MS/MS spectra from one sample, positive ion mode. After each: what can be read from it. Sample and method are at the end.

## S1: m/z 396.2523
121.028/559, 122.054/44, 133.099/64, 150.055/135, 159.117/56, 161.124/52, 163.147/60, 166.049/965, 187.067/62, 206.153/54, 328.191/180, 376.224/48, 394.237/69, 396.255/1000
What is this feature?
Best ion formula, uncertain: C25H34NO3+. (p = 0.89). Retention 8.3 min.
Peaks: 396.255 C25H34NO3+ (precursor) | 328.191 C20H26NO3+ (C5H8 lost) | 206.153 C13H20NO+ (C12H14O2 lost) | 166.049 C8H8NO3+ | 163.147 C12H19+ | 159.117 C12H15+ | 150.055 C8H8NO2+ | 121.028 C7H5O2+

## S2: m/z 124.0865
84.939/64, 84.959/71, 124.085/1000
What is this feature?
Best ion formula, uncertain: C6H10N3+. A better scan would help confirm this. Retention 8.3 min.

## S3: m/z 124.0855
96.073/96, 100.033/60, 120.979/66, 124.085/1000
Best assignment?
Reads as inorganic or metal-containing ion. A better scan would help confirm this. (p = 0.62). Retention 8.4 min.

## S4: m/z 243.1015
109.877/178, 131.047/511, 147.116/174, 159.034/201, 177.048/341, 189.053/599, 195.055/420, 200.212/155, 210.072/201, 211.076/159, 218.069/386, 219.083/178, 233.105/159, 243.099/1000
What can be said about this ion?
Best ion formula, uncertain: C15H15O3+. Much of the strong signal is not assigned to this ion. Retention 8.4 min.

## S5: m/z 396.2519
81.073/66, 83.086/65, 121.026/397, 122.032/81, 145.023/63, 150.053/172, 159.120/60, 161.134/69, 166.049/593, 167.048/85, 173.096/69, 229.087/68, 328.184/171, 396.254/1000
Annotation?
Best ion formula, uncertain: C25H34NO3+. A better scan would help confirm this. (p = 0.88). Retention 8.4 min.
Peaks: 396.254 C25H34NO3+ (precursor) | 173.096 C12H13O+ | 167.048 C12H7O+ | 166.049 C8H8NO3+ | 150.053 C8H8NO2+ | 83.086 C6H11+

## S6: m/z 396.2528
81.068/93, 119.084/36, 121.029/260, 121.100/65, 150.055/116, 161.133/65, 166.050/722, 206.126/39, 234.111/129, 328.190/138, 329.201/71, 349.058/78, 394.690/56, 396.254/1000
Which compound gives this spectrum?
Best ion formula, uncertain: C25H34NO3+. (p = 0.89). Retention 8.4 min.
Peaks: 396.254 C25H34NO3+ (precursor) | 328.190 C20H26NO3+ (C5H8 lost) | 234.111 C13H16NO3+ (C12H18 lost) | 166.050 C8H8NO3+ | 161.133 C12H17+ | 150.055 C8H8NO2+ | 121.100 C9H13+ | 121.029 C7H5O2+ | 119.084 C9H11+

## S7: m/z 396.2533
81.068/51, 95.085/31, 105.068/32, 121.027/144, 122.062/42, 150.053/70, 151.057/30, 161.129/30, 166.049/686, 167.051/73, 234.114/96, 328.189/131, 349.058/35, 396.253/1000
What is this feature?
Best ion formula, uncertain: C25H34NO3+. (p = 0.89). Retention 8.4 min.
Peaks: 396.253 C25H34NO3+ (precursor) | 328.189 C20H26NO3+ (C5H8 lost) | 234.114 C13H16NO3+ (C12H18 lost) | 166.049 C8H8NO3+ | 121.027 C7H5O2+ | 105.068 C8H9+ | 95.085 C7H11+

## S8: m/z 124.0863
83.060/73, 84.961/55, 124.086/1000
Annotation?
Composition C6H10N3+; not identified further. A better scan would help confirm this. (p = 0.90). Retention 8.4 min.
Peaks: 124.086 C6H10N3+ (precursor) | 83.060 C4H7N2+ (C2H3N lost)

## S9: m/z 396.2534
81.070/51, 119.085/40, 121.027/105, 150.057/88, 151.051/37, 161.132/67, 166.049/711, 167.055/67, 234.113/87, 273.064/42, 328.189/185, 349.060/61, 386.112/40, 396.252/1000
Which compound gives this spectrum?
Best ion formula, uncertain: C25H34NO3+. (p = 0.89). Retention 8.4 min.
Peaks: 396.252 C25H34NO3+ (precursor) | 328.189 C20H26NO3+ (C5H8 lost) | 234.113 C13H16NO3+ (C12H18 lost) | 166.049 C8H8NO3+ | 161.132 C12H17+ | 121.027 C7H5O2+ | 119.085 C9H11+ | 81.070 C6H9+

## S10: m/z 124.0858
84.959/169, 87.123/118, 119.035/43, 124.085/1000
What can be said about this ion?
Best ion formula, uncertain: C6H10N3+. A better scan would help confirm this. Retention 8.5 min.

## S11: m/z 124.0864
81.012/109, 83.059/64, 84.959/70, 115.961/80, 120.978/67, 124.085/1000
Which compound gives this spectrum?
Best ion formula, uncertain: C6H10N3+. A better scan would help confirm this. Retention 8.5 min.

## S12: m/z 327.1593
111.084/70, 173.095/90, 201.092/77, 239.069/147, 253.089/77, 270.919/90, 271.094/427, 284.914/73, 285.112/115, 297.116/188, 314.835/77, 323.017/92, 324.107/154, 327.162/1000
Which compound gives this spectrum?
Precursor loses C3H6 to 285.112, C4H8 to 271.094. Retention 8.5 min.

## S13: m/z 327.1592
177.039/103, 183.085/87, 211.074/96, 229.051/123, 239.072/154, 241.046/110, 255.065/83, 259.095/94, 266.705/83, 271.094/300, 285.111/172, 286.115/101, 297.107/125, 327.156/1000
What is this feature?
Composition C20H23O4+; not identified further. Retention 8.6 min.

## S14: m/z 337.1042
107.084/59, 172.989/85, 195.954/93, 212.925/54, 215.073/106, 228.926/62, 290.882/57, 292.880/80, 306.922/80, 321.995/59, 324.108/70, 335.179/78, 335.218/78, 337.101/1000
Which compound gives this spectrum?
Best ion formula, uncertain: C18H18NaO5+. A better scan would help confirm this. Retention 8.6 min.

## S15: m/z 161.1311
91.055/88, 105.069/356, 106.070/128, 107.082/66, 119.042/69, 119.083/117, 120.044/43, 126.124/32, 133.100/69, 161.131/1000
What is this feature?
Best ion formula, uncertain: C12H17+. A better scan would help confirm this. (p = 0.87). Retention 8.6 min.
Peaks: 161.131 C12H17+ (precursor) | 133.100 C10H13+ (C2H4 lost) | 105.069 C8H9+ (C4H8 lost) | 91.055 C7H7+ (C5H10 lost)

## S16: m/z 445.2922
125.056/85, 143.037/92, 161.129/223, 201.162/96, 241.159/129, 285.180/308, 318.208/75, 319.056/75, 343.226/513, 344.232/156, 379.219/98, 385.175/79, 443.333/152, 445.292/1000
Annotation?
Likely formula C25H42O5 ([M+Na]+, ion C25H42NaO5+). A better scan would help confirm this. (p = 0.87). Retention 8.6 min.
Peaks: 445.292 C25H42NaO5+ (precursor) | 285.180 C17H26NaO2+ (C8H16O3 lost) | 241.159 C17H21O+ | 125.056 C5H10NaO2+

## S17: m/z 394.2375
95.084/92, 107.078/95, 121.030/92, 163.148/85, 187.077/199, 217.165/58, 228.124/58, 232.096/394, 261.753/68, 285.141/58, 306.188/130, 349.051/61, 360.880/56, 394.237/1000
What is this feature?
By mass alone: 163.148 C12H19+. Retention 8.7 min.

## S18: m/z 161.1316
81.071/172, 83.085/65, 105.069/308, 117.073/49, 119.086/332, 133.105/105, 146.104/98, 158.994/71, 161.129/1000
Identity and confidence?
Possibly a dimer of the ion at 81.071. Candidate ion formulas, none certain: C12H17+, score 0.66. Under C12H17+: fragment formulas: 119.086 C9H11+, 105.069 C8H9+, 83.085 C6H11+, 81.071 C6H9+. Precursor loses C4H8 to 105.069, C6H6 to 83.085. Retention 8.7 min.

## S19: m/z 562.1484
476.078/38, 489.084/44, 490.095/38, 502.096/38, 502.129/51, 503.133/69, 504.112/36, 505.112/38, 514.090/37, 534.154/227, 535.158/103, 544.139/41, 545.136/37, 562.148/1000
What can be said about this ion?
Likely formula C33H23NO8 ([M+H]+, ion C33H24NO8+). (p = 0.78). Retention 8.7 min.
Peaks: 562.148 C33H24NO8+ (precursor) | 544.139 C33H22NO7+ (H2O lost) | 534.154 C32H24NO7+ (CO lost) | 514.090 C31H16NO7+ (C2H8O lost) | 502.129 C31H20NO6+ (C2H4O2 lost)

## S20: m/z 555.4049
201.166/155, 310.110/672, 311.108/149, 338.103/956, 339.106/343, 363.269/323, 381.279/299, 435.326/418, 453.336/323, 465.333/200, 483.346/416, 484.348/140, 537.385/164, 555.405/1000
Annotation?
Likely formula C35H58O7 ([M+H-2H2O]+, ion C35H55O5+). Retention 8.7 min.

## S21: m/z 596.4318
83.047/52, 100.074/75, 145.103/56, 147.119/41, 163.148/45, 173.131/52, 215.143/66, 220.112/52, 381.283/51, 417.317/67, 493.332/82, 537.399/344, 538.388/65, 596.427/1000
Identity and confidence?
By mass alone: 163.148 C12H19+. Retention 8.7 min.

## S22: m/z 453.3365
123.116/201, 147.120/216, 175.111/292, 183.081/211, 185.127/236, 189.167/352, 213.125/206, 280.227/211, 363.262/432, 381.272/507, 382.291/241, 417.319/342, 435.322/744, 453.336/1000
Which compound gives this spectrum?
Best ion formula, uncertain: C30H45O3+. Much of the strong signal is not assigned to this ion. Retention 8.7 min.

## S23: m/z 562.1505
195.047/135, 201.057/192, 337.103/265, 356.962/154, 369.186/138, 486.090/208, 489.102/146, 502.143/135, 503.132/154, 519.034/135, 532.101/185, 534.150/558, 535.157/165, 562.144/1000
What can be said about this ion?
Best ion formula, uncertain: C33H24NO8+. A better scan would help confirm this. Retention 8.7 min.

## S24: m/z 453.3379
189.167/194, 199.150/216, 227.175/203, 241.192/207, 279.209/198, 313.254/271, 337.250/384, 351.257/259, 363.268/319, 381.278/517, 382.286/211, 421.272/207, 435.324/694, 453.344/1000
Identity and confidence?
Precursor loses H2O to 435.324. Retention 8.7 min.

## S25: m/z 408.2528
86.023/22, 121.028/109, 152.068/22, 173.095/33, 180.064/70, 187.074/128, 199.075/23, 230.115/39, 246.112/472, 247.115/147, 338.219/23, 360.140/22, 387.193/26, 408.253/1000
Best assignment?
Candidate ion formulas, none certain: C23H38NO3S+, score 0.08. Retention 8.7 min.

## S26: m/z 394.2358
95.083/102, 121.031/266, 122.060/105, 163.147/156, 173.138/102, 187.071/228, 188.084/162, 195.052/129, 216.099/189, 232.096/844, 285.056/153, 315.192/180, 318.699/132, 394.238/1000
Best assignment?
By mass alone: 173.138 C7H17N4O+. Retention 8.7 min.

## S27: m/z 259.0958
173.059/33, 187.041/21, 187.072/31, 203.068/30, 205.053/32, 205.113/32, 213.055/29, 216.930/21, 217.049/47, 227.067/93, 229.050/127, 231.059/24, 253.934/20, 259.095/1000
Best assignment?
Likely formula C15H14O4 ([M+H]+, ion C15H15O4+). Retention 8.7 min.

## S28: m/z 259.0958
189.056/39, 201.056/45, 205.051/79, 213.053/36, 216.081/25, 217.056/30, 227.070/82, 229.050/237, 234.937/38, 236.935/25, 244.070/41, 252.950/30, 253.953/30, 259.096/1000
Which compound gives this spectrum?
Likely formula C15H14O4 ([M+H]+, ion C15H15O4+). Retention 8.8 min.

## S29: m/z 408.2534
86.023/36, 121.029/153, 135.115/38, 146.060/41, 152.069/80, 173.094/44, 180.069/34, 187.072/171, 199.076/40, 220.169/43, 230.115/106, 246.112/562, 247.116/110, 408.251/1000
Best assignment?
By mass alone: 86.023 C3H4NO2+. Retention 8.8 min.

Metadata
Organism: Citrus sinensis
Instrument: maXis 4G
Preparation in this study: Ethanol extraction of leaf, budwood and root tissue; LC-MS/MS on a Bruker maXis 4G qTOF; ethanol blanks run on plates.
Sample: disease rating: 3; material: Roots; strain: Ruby Red scion; health: Non-Survivor; setting: orchard grove; genotype: rootstock 897 (Cleo x Flying Dragon Trifoliate); extract: ethanol
Study: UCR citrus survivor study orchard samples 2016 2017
